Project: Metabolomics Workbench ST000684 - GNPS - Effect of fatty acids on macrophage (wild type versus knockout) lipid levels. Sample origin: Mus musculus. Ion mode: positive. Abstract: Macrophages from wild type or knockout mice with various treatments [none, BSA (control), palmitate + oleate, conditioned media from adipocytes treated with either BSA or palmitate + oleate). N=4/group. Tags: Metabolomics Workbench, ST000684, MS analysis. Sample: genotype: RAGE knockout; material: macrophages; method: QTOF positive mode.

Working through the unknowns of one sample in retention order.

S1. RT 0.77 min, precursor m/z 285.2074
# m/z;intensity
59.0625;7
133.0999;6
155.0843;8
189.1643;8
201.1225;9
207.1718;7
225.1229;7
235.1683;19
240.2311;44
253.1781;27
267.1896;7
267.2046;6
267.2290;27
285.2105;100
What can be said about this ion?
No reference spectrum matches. No confident formula.

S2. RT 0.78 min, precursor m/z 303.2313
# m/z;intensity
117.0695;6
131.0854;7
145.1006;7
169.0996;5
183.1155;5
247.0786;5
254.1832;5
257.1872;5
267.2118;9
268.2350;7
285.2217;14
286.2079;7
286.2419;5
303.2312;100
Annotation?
The ion is C20H31O2+.

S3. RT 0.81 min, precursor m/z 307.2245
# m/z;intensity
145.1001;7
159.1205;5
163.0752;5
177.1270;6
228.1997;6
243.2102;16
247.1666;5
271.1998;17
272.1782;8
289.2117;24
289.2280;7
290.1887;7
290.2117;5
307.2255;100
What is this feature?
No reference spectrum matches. No confident formula. Small ions: 145.1001 C11H13+.

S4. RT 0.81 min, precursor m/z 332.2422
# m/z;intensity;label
105.0312;9;
135.1158;9;C10H15+
149.0595;100;C9H9O2+
191.1797;22;C14H23+
207.0296;7;
223.0659;7;
251.1650;29;C15H23O3+ loss of C2H11NO2
269.2127;6;
283.1909;27;C16H27O4+ loss of CH7NO
297.2502;9;
315.1231;21;
315.2202;18;
315.2518;7;
332.2394;27;C17H34NO5+ (precursor)
Annotation?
Ion formula probably C17H34NO5+.

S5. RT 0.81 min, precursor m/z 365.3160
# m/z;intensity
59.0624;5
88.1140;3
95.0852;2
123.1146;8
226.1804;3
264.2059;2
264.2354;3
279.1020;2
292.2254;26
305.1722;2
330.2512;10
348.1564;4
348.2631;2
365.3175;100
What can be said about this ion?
Ion formula probably C22H41N2O2+.

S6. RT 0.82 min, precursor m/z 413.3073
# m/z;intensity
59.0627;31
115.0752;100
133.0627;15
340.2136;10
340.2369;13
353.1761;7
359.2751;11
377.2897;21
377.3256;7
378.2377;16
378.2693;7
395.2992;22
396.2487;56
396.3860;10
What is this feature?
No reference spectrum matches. No confident formula. Neutral losses: 3 H2O to 359.2751.

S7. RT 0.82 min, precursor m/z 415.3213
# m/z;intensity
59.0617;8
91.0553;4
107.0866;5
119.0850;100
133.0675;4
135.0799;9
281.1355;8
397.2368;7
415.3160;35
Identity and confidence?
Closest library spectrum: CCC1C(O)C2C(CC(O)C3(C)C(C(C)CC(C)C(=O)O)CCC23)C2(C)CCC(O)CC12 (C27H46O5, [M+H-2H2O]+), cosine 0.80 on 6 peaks; too weak to name it. Ranked ion formulas (unconfirmed): C27H43O3+ (38% of fragment height). Small ions: 119.0850 C9H11+.

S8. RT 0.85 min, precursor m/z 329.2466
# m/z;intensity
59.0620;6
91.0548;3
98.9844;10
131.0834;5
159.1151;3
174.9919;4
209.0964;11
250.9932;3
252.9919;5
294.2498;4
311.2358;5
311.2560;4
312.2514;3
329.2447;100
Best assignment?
Ion formula probably C22H33O2+. This scan alone may not settle the call.

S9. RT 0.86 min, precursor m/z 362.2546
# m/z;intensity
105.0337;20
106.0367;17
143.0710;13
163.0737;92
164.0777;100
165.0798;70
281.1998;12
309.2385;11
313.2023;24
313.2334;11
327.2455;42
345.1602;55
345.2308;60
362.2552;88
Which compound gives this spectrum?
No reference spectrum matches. No confident formula. Small ions: 143.0710 C7H11O3+.

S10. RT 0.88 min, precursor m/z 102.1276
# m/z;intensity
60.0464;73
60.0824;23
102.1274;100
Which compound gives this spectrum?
Ion formula probably C6H16N+.

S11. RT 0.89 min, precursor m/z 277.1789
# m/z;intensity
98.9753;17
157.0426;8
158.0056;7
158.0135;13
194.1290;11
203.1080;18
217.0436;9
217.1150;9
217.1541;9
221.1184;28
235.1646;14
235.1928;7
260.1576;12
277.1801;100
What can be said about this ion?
Ion formula probably C17H25O3+. This ion alone may not settle the call.

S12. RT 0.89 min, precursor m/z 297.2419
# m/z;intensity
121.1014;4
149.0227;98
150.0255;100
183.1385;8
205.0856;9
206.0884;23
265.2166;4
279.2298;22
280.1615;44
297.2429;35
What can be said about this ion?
Ion formula probably C18H33O3+. This ion alone may not settle the call. Much of the strong signal is not assigned to this ion.

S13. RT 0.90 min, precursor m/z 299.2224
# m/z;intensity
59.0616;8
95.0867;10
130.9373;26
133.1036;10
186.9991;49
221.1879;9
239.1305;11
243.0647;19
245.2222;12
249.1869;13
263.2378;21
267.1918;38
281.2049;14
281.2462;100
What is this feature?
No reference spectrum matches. No confident formula.

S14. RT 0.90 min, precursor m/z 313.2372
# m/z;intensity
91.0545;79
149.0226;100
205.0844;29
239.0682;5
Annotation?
Ion formula probably C18H33O4+. This ion alone may not settle the call.

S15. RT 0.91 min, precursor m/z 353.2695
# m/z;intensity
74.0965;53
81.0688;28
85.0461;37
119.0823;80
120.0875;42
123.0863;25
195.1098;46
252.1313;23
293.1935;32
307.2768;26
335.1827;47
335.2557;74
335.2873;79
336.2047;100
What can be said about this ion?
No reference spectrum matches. No confident formula. Small ions: 74.0965 C4H12N+.

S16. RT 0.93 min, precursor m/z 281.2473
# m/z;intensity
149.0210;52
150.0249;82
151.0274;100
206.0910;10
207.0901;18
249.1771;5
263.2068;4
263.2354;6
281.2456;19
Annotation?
Ion formula probably C18H33O2+. The call may need more than this one scan. Much of the strong signal is not assigned to this ion.

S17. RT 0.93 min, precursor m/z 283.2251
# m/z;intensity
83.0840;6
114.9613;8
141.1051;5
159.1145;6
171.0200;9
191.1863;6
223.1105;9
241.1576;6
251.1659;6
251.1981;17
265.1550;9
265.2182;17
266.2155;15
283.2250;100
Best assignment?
Ion formula probably C17H31O3+. This scan alone may not settle the call.

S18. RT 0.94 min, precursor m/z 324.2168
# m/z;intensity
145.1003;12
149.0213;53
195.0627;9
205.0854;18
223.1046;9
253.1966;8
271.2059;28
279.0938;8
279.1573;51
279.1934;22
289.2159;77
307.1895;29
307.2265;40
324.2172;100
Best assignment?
Ion C18H30NO4+, likely [M+NH4]+ of C18H26O4; structure open.

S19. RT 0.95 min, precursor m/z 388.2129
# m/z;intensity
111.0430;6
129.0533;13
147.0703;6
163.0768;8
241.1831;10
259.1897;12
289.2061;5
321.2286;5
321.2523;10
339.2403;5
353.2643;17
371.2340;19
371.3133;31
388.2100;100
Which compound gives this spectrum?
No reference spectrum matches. No confident formula.

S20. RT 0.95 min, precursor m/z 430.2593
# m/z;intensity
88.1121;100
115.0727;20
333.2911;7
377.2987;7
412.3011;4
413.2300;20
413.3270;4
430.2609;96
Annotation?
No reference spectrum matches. Ranked ion formulas (unconfirmed): C25H36NO5+ (36% of fragment height). Small ions: 88.1121 C5H14N+.

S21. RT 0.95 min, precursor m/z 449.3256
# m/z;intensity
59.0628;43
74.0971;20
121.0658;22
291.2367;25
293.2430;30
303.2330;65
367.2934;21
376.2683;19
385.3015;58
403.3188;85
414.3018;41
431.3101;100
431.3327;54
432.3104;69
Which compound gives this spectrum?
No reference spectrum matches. No confident formula. Neutral losses: CH2O2 to 403.3188. Small ions: 74.0971 C4H12N+.

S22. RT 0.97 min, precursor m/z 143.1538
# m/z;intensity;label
59.0620;12;
59.0848;1;C4H11+ loss of C4H8N2
60.0473;2;
84.0815;8;C5H10N+ loss of C3H9N
101.0353;1;
101.1073;16;C5H13N2+ loss of C3H6
102.0921;2;
125.0252;1;
125.1070;1;
143.1539;100;C8H19N2+ (precursor)
Best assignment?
Ion C8H19N2+, likely [M+H]+ of C8H18N2; structure open. Class: Organonitrogen compounds.
Ranked candidates for C8H18N2 [M+H]+: N,N'-di(propan-2-yl)ethene-1,2-diamine, CC(C)NC=CNC(C)C, p=0.06; N,N'-di(propan-2-yl)ethanimidamide, CC(=NC(C)C)NC(C)C, p=0.06; not listed, p=0.88

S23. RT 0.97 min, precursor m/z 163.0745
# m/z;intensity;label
51.0252;5;
77.0399;49;
105.0335;100;C7H5O+ loss of C3H6O
163.0743;97;C10H11O2+ (precursor)
What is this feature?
Ion formula probably C10H11O2+. This scan alone may not settle the call.
Ranked candidates for C10H10O2 [M+H]+: Benzoylacetone, CC(=O)CC(=O)c1ccccc1, p=0.22; not listed, p=0.78

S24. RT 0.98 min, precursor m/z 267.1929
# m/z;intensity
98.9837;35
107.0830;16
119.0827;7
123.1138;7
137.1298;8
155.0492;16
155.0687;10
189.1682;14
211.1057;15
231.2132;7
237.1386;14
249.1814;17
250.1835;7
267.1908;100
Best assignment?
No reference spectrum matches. No confident formula. Neutral losses: H2O to 249.1814.

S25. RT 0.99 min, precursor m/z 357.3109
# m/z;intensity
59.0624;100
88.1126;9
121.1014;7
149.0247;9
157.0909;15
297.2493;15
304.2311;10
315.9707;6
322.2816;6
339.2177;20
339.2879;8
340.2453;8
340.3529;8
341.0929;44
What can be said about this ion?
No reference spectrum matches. No confident formula. Small ions: 121.1014 C9H13+, 88.1126 C5H14N+.

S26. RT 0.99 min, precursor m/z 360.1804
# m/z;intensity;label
105.0334;19;C7H5O+
163.0747;100;C10H11O2+
343.1542;23;C20H23O5+ loss of NH3
360.1777;9;C20H26NO5+ (precursor)
Annotation?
[M+NH4]+ of C20H22O5; a weak lead is Di(propylene glycol) dibenzoate, CC(COCC(C)OC(=O)c1ccccc1)OC(=O)c1ccccc1 or something close to it.
Ranked candidates for C20H22O5 [M+NH4]+: Di(propylene glycol) dibenzoate, CC(COCC(C)OC(=O)c1ccccc1)OC(=O)c1ccccc1, p=0.40; 3-(3-benzoyloxypropoxy)propyl benzoate, O=C(OCCCOCCCOC(=O)c1ccccc1)c1ccccc1, p=0.08; 2-(2-benzoyloxypropoxy)propyl benzoate, CC(COC(=O)c1ccccc1)OCC(C)OC(=O)c1ccccc1, p=0.04; 2-(1-benzoyloxypropan-2-yloxy)propyl benzoate, CC(COC(=O)c1ccccc1)OC(C)COC(=O)c1ccccc1, p=0.03; not listed, p=0.45

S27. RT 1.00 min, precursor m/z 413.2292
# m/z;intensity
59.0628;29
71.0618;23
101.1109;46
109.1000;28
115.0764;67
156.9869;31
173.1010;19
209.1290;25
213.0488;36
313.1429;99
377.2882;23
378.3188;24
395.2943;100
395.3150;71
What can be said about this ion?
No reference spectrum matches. No confident formula.

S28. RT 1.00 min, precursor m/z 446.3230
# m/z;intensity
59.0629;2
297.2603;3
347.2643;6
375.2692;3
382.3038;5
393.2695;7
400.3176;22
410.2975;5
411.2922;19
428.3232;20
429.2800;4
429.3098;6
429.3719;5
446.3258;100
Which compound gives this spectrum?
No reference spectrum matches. No confident formula. Neutral losses: CH2O2 to 400.3176.

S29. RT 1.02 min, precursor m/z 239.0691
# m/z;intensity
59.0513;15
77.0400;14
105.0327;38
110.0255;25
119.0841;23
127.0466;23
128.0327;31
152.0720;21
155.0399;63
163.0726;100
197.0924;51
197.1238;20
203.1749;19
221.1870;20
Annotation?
Ion formula probably C15H11O3+. The call may need more than this one scan.
